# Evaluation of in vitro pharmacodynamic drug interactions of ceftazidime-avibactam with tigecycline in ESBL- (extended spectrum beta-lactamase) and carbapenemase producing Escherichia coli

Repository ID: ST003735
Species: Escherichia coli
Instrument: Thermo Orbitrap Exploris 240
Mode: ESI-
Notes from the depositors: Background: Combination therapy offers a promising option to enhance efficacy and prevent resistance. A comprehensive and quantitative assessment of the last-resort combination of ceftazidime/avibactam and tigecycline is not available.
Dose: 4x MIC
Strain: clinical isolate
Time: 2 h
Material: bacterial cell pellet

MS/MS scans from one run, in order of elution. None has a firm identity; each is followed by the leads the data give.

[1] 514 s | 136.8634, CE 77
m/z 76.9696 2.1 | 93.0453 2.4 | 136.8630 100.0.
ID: Likely inorganic or metal-containing ion. This scan alone may not settle the call. Confidence 0.77.

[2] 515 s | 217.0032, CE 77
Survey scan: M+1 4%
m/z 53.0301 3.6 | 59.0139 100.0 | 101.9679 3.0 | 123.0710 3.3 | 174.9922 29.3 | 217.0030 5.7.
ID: Precursor loses C2H2O to 174.9922. Tentative formulas, best first: C4H11O6P2- (48% of fragment height). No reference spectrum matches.

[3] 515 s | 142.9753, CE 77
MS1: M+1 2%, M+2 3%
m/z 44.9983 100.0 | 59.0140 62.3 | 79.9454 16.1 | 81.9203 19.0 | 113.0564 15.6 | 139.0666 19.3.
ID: Probably not a sample metabolite as such: salt cluster ion, C3H4O4K-. This scan alone may not settle the call. Confidence 0.95.

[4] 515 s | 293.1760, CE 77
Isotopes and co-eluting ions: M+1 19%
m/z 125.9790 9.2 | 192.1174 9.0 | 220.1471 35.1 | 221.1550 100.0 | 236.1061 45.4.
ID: Tentative formulas, best first: C17H25O4- (79% of fragment height). If right, neutral C15H22O2, [M+CH3COO]-. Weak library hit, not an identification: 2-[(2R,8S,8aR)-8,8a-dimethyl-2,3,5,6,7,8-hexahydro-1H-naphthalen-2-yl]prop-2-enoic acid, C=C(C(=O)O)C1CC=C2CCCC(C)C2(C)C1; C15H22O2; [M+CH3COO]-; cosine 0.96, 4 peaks.

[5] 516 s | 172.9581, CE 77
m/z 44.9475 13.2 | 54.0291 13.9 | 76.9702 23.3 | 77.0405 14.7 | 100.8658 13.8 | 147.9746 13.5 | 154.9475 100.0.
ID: Likely inorganic or metal-containing ion. Confidence 0.65. The spectrum may be mixed.

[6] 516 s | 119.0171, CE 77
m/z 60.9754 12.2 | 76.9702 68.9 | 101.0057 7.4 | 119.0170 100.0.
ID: Precursor loses C3H6 to 76.9702. Ion formula probably C4H7O2S-. Likely class: Sulfonyls. Confidence 0.51. The spectrum may be mixed.

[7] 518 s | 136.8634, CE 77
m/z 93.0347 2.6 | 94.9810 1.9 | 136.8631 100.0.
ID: Likely inorganic or metal-containing ion. This scan alone may not settle the call. Confidence 0.78.

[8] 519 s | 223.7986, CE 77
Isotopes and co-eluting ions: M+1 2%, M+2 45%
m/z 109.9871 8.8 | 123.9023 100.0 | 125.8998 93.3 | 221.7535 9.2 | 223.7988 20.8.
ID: Likely inorganic or metal-containing ion. Confidence 0.65.

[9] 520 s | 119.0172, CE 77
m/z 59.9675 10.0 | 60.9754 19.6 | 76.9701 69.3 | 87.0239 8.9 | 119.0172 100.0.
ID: Precursor loses C3H6 to 76.9701. Ion formula probably C4H7O2S-. Likely class: Sulfonyls. Confidence 0.51. The spectrum may be mixed.

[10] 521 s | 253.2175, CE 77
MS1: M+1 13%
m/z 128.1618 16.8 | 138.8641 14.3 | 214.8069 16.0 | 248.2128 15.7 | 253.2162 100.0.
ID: Composition C16H29O2-; not identified further.

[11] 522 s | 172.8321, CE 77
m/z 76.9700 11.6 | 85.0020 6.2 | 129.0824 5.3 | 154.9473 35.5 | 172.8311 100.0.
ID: Likely inorganic or metal-containing ion. Confidence 0.65.

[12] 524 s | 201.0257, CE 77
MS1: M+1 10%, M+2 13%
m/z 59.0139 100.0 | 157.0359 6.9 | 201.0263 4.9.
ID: Tentative formulas, best first: C5H13O4S2- (61% of fragment height). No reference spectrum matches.

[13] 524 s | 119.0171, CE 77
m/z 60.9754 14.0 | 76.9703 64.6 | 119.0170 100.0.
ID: Precursor loses C3H6 to 76.9703. Ion formula probably C4H7O2S-. Likely class: Sulfonyls. Confidence 0.51. The spectrum may be mixed.

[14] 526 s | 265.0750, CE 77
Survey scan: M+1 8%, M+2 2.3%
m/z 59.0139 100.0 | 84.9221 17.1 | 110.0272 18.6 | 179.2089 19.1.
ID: Likely formula C10H18O6S ([M-H]-, ion C10H17O6S-). This scan alone may not settle the call. Confidence 0.73.

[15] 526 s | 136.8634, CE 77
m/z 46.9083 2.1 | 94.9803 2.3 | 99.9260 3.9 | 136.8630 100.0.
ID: Likely inorganic or metal-containing ion. This scan alone may not settle the call. Confidence 0.78.

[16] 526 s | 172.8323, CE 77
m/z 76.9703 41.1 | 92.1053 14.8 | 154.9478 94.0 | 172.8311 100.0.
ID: Likely inorganic or metal-containing ion. This scan alone may not settle the call. Confidence 0.78.

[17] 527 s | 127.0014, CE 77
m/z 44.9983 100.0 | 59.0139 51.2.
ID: Probably not a sample metabolite as such: salt cluster ion, C3H4O4Na-. This scan alone may not settle the call. Confidence 0.95.

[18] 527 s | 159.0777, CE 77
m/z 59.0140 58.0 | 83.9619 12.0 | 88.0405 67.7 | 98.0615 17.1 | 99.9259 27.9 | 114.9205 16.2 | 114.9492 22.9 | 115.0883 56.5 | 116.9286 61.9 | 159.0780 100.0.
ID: Precursor loses CO2 to 115.0883. [M-H]- of C6H12N2O3; probably alanyl-L-alanine, CC(N)C(=O)NC(C)C(=O)O or a near isomer. Likely class: Carboxylic acids and derivatives. Confidence 0.82. The spectrum may be mixed.
Candidates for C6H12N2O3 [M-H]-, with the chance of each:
alanyl-L-alanine, CC(N)C(=O)NC(C)C(=O)O, p=0.82
4-amino-2-(aminomethyl)-3-oxopentanoic acid, CC(N)C(=O)C(CN)C(=O)O, p=0.03
something else, p=0.15

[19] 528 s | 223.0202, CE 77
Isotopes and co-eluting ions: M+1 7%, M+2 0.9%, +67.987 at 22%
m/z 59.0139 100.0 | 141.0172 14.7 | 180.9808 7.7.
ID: Probably not a sample metabolite as such: salt cluster ion, C6H9O6Na2-. Confidence 0.97.
